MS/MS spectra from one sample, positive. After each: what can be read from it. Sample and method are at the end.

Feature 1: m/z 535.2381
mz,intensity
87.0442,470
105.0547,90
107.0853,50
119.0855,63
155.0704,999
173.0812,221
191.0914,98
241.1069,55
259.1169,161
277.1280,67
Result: [M+H]+ of C24H38O13, probably CC(O)CC(=O)OC(C)CC(=O)OC(C)CC(=O)OC(C)CC(=O)OC(C)CC(=O)OC(C)CC(=O)O. Class: Carboxylic acids and derivatives. RT 8.1 min.
Candidates for C24H38O13 [M+H]+, with the chance of each: CC(O)CC(=O)OC(C)CC(=O)OC(C)CC(=O)OC(C)CC(=O)OC(C)CC(=O)OC(C)CC(=O)O (0.72); other (0.28)

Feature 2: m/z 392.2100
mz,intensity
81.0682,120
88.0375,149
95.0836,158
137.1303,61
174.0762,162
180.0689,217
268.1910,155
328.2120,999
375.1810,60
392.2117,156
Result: Ion C18H34NO6S+, likely [M+H]+ of C18H33NO6S; structure open. Class: Carboxylic acids and derivatives. A better scan would help confirm this. RT 7.8 min.

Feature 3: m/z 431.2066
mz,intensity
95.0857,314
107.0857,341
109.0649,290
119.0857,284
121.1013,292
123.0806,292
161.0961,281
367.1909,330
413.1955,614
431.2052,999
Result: Mass differences fit H2O to 413.1955, CH2O2 + H2O to 367.1909. Ion C24H31O7+, likely [M+H]+ of C24H30O7; structure open. A better scan would help confirm this. RT 7.5 min.

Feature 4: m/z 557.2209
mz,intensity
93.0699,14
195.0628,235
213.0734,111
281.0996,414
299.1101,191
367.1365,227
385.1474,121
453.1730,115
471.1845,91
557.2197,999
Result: [M+Na]+ of C24H38O13, probably CC(O)CC(=O)OC(C)CC(=O)OC(C)CC(=O)OC(C)CC(=O)OC(C)CC(=O)OC(C)CC(=O)O. Class: Carboxylic acids and derivatives. RT 8.1 min.
Candidates for C24H38O13 [M+Na]+, with the chance of each: CC(O)CC(=O)OC(C)CC(=O)OC(C)CC(=O)OC(C)CC(=O)OC(C)CC(=O)OC(C)CC(=O)O (0.78); other (0.22)

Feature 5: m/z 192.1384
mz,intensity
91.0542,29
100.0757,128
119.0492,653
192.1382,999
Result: Peaks explained: 119.0492 C8H7O+, 100.0757 C5H10NO+. [M+H]+ of C12H17NO; best candidate, uncertain: DEET, CCN(CC)C(=O)c1cccc(C)c1. Class: Benzene and substituted derivatives. RT 7.4 min.
Candidates for C12H17NO [M+H]+, with the chance of each: DEET, CCN(CC)C(=O)c1cccc(C)c1 (0.61); other (0.39)

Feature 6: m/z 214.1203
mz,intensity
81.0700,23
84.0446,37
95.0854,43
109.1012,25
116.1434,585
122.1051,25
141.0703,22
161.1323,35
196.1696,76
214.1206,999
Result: The ion is C12H17NNaO+. Another ion of the same compound would help confirm this. RT 7.8 min.

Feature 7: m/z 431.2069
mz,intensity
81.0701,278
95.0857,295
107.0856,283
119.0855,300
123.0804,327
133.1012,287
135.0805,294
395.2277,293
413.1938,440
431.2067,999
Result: Peaks explained: 119.0855 C9H11+, 107.0856 C8H11+, 95.0857 C7H11+, 81.0701 C6H9+. The ion is C24H31O7+. RT 8.0 min.

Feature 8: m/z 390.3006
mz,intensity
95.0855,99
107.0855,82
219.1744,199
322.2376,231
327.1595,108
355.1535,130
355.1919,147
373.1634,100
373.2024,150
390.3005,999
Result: Mass differences fit C5H8 to 322.2376. Best ion formula, uncertain: C24H40NO3+. RT 8.2 min.

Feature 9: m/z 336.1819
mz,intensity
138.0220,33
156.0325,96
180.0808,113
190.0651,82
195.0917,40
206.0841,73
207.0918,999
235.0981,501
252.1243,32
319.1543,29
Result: [M+H]+ of C19H21N5O, probably N-[[4-[2-(2H-tetrazol-5-yl)phenyl]phenyl]methyl]pentanamide, CCCCC(=O)NCc1ccc(-c2ccccc2-c2nn[nH]n2)cc1. Class: Benzene and substituted derivatives. RT 7.6 min.
Candidates for C19H21N5O [M+H]+, with the chance of each: N-[[4-[2-(2H-tetrazol-5-yl)phenyl]phenyl]methyl]pentanamide, CCCCC(=O)NCc1ccc(-c2ccccc2-c2nn[nH]n2)cc1 (0.74); other (0.26)

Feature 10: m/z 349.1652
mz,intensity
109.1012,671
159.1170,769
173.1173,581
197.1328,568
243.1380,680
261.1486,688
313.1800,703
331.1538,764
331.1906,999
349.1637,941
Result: Mass differences fit H2O to 331.1538. The ion is C19H25O6+. RT 7.5 min.
Candidates for C19H24O6 [M+H]+, with the chance of each: Abyssomicin I, CC1CCC(=O)C2=C3OC4(C)C(C)CC3(OC2=O)C(C=CC1O)C4O (0.08); Abybetaomicin H, CC1CC(C)C(=O)C2=C3OC4C(C)CC3(OC2=O)C(CCC1=O)C4O (0.05); other (0.87)

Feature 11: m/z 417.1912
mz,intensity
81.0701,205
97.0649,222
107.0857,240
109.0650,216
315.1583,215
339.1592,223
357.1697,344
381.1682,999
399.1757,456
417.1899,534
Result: Mass differences fit C2H4O2 to 357.1697. The ion is C23H29O7+. RT 7.7 min.

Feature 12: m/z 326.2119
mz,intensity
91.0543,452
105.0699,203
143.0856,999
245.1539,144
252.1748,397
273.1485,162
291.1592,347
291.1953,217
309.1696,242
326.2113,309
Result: [M+H]+ of C21H27NO2, probably Norpropoxyphene, CCC(=O)OC(Cc1ccccc1)(c1ccccc1)C(C)CNC. RT 7.4 min.
Candidates for C21H27NO2 [M+H]+, with the chance of each: Norpropoxyphene, CCC(=O)OC(Cc1ccccc1)(c1ccccc1)C(C)CNC (0.82); [3-(dimethylamino)-2-methyl-1,1-diphenylpropyl] propanoate, CCC(=O)OC(c1ccccc1)(c1ccccc1)C(C)CN(C)C (0.05); other (0.13)

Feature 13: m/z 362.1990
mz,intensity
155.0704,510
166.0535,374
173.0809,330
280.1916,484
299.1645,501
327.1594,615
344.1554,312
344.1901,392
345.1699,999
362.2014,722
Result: Low-mass fragments fit 173.0809 C8H13O4+, 155.0704 C8H11O3+. No confident formula. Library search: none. RT 7.6 min.

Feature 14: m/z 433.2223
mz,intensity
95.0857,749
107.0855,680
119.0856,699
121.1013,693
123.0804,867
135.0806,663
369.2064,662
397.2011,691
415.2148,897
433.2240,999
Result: Mass differences fit 2 H2O to 397.2011, CH2O2 + H2O to 369.2064. Peaks explained: 397.2011 C24H29O5+, 119.0856 C9H11+, 95.0857 C7H11+. The ion is C24H33O7+. RT 7.7 min.

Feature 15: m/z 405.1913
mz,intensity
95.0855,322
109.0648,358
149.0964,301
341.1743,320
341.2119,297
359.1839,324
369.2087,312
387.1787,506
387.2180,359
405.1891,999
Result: Mass differences fit CH2O2 + H2O to 341.1743. Main product ions: 341.1743 C21H25O4+, 149.0964 C10H13O+, 109.0648 C7H9O+, 95.0855 C7H11+. Ion C22H29O7+, likely [M+H]+ of C22H28O7; structure open. RT 7.8 min.

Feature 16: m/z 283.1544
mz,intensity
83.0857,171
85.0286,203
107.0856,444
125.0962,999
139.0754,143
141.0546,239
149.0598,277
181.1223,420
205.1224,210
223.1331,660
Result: Mass differences fit C2H4O2 to 223.1331. Ion C15H23O5+, likely [M+H]+ of C15H22O5; structure open. RT 8.0 min.

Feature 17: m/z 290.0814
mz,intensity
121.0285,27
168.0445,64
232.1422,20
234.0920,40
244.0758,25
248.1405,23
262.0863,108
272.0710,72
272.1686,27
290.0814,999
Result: Mass differences fit H2O to 272.0710, CO to 262.0863, CH2O2 to 244.0758. Best ion formula, uncertain: C18H12NO3+. A better scan would help confirm this. RT 7.7 min.

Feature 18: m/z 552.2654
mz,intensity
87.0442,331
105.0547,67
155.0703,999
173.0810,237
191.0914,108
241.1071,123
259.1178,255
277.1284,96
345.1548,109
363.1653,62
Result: Fragment formulas: 345.1548 C16H25O8+, 259.1178 C12H19O6+, 241.1071 C12H17O5+, 173.0810 C8H13O4+, 155.0703 C8H11O3+, 87.0442 C4H7O2+. [M+NH4]+ of C24H38O13, probably CC(O)CC(=O)OC(C)CC(=O)OC(C)CC(=O)OC(C)CC(=O)OC(C)CC(=O)OC(C)CC(=O)O. Class: Carboxylic acids and derivatives. RT 8.1 min.
Candidates for C24H38O13 [M+NH4]+, with the chance of each: CC(O)CC(=O)OC(C)CC(=O)OC(C)CC(=O)OC(C)CC(=O)OC(C)CC(=O)OC(C)CC(=O)O (0.76); other (0.24)

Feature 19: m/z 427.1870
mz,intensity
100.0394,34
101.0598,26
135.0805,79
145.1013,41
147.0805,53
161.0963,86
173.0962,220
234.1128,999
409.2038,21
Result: Peaks explained: 234.1128 C13H16NO3+, 173.0962 C12H13O+, 161.0963 C11H13O+, 147.0805 C10H11O+. [M+H]+ of C23H26N2O6; best candidate, uncertain: CC(C)(c1ccc(OCC2CNC(=O)O2)cc1)c1ccc(OCC2CNC(=O)O2)cc1. RT 8.1 min.
Candidates for C23H26N2O6 [M+H]+, with the chance of each: CC(C)(c1ccc(OCC2CNC(=O)O2)cc1)c1ccc(OCC2CNC(=O)O2)cc1 (0.55); other (0.45)

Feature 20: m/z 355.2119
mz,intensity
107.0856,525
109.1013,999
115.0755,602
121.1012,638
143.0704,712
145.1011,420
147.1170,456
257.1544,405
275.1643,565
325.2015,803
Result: Mass differences fit CH2O to 325.2015. Ion C19H31O6+, likely [M+H]+ of C19H30O6; structure open. RT 8.0 min.

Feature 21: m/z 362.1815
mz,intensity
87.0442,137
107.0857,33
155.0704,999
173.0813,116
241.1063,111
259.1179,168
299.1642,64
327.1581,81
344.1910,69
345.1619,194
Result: [M+NH4]+ of C16H24O8; best candidate, uncertain: CC1CC(=O)OC(C)CC(=O)OC(C)CC(=O)OC(C)CC(=O)O1. RT 8.1 min.
Candidates for C16H24O8 [M+NH4]+, with the chance of each: CC1CC(=O)OC(C)CC(=O)OC(C)CC(=O)OC(C)CC(=O)O1 (0.52); other (0.48)

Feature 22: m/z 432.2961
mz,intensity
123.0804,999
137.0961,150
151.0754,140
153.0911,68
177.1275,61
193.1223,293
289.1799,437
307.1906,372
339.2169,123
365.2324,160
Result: Fragments: 365.2324 C21H33O5+, 339.2169 C19H31O5+, 193.1223 C12H17O2+, 153.0911 C9H13O2+, 151.0754 C9H11O2+, 137.0961 C9H13O+. Ion C22H42NO7+, likely [M+NH4]+ of C22H38O7; structure open. RT 7.4 min.
Candidates for C22H38O7 [M+NH4]+, with the chance of each: CCC1OC(=O)C(C)C(=O)C(C)CC(C)(OC)CC(C)C(=O)C(C)C(O)C1(C)O (0.11); COC1C(C)CC2(CO2)C(=O)C(C)C(O)C(C)C(C)OC(=O)C(C)C(OC)C1C (0.05); CCC1OC(=O)C(C)C(O)C(C)C2OC3(OC1(C)C(O)C3C)C(C)CC2(C)OC (0.04); other (0.80)

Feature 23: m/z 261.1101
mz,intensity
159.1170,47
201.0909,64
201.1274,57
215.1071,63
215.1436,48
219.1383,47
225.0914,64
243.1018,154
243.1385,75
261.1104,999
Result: Ion C13H18NaO4+, likely [M+Na]+ of C13H18O4; structure open. A better scan would help confirm this. RT 7.6 min.

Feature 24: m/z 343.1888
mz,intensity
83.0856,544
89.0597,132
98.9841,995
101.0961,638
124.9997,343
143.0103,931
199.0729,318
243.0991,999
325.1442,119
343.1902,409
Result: Fragments: 243.0991 C8H20O6P+, 143.0103 C2H8O5P+, 101.0961 C6H13O+, 98.9841 H4O4P+. [M+H]+ of C14H31O7P; best candidate, uncertain: bis(2-butoxyethyl) 2-hydroxyethyl phosphate, CCCCOCCOP(=O)(OCCO)OCCOCCCC. Class: Organic phosphoric acids and derivatives. RT 8.2 min.
Candidates for C14H31O7P [M+H]+, with the chance of each: bis(2-butoxyethyl) 2-hydroxyethyl phosphate, CCCCOCCOP(=O)(OCCO)OCCOCCCC (0.61); CCCCOCCOCCOP(=O)(O)OCCOCCCC (in silico) (0.05); other (0.34)

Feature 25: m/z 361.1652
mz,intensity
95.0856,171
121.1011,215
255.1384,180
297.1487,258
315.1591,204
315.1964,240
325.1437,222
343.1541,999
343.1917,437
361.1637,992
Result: Mass differences fit H2O to 343.1541, 2 H2O to 325.1437, CH2O2 to 315.1591, CH2O2 + H2O to 297.1487. Fragments: 343.1541 C20H23O5+, 325.1437 C20H21O4+, 315.1591 C19H23O4+, 297.1487 C19H21O3+, 255.1384 C17H19O2+, 95.0856 C7H11+. Ion C20H25O6+, likely [M+H]+ of C20H24O6; structure open. RT 7.6 min.

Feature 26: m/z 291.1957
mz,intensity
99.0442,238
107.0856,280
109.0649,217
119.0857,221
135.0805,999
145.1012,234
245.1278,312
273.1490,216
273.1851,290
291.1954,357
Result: Mass differences fit H2O to 273.1851. Ion C18H27O3+, likely [M+H]+ of C18H26O3; structure open. RT 7.7 min.
Candidates for C18H26O3 [M+H]+, with the chance of each: 15,16-bisnor-13-oxo-8(17),11Elabdadien-19-oic acid, C=C1CCC2C(C)(C(=O)O)CCCC2(C)C1C=CC(C)=O (0.09); CC(=O)C=CC=C(C)C=CC12OC1(C)CC(O)CC2(C)C (in silico) (0.04); other (0.87)

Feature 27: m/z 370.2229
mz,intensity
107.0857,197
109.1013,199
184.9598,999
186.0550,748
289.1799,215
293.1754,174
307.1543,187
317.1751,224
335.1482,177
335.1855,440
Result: Mass differences fit H2O + NH3 to 335.1855. The ion is C19H32NO6+. A better scan would help confirm this. RT 7.4 min.

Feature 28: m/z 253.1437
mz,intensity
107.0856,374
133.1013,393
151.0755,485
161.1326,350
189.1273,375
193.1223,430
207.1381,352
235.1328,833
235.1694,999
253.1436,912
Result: Mass differences fit H2O to 235.1328, C2H4O2 to 193.1223, CH2O2 + H2O to 189.1273, C6H10O4 to 107.0856. Fragment formulas: 235.1328 C14H19O3+, 207.1381 C13H19O2+, 193.1223 C12H17O2+, 189.1273 C13H17O+, 151.0755 C9H11O2+, 107.0856 C8H11+. Ion C14H21O4+, likely [M+H]+ of C14H20O4; structure open. RT 7.7 min.

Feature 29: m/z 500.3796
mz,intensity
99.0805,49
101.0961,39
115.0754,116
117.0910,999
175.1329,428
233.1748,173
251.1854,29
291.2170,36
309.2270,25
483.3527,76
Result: [M+NH4]+ of C24H50O9, probably PPG (8), CC(O)COC(C)COC(C)COC(C)COC(C)COC(C)COC(C)COC(C)CO. Class: Organooxygen compounds. RT 7.8 min.
Candidates for C24H50O9 [M+NH4]+, with the chance of each: PPG (8), CC(O)COC(C)COC(C)COC(C)COC(C)COC(C)COC(C)COC(C)CO (0.76); OCCCOCCCOCCCOCCCOCCCOCCCOCCCOCCCO (0.05); CC(O)COC(C)COC(C)COC(C)COCC(C)OCC(C)OCC(C)OCC(C)O (0.04); other (0.15)

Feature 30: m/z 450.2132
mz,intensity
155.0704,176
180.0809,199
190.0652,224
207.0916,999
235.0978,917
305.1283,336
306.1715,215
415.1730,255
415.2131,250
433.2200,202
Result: Main product ions: 305.1283 C19H17N2O2+, 235.0978 C14H11N4+, 207.0916 C14H11N2+, 190.0652 C14H8N+. Ion C24H28N5O4+, likely [M+H]+ of C24H27N5O4; structure open. RT 7.5 min.
Candidates for C24H27N5O4 [M+H]+, with the chance of each: CC(=O)CCC(=O)N(Cc1ccc(-c2ccccc2-c2nn[nH]n2)cc1)C(C(=O)O)C(C)C (0.47); other (0.53)

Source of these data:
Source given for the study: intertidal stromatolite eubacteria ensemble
Instrument: Q Exactive
Method: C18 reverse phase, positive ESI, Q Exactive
Setting: stromatolite barrage pool
Site: S5
Material: pool water (dissolved organic matter)
Dataset: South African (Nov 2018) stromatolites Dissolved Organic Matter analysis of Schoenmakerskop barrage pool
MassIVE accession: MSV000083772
